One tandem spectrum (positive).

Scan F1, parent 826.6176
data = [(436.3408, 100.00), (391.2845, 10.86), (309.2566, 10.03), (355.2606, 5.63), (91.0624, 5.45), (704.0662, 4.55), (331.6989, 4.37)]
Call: Best ion formula, uncertain: C50H84NO8+. Another ion of the same compound would help confirm this. Eluted at 392 s.
Fragment ions: 436.3408 C26H46NO4+; 391.2845 C24H39O4+; 309.2566 C23H33+

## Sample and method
Sample origin: Mus musculus
Acquired on: Q Exactive
Run details: genotype: wild type; material: cecum; extract: 70% methanol
Title: BAAT knockout mouse metabolome
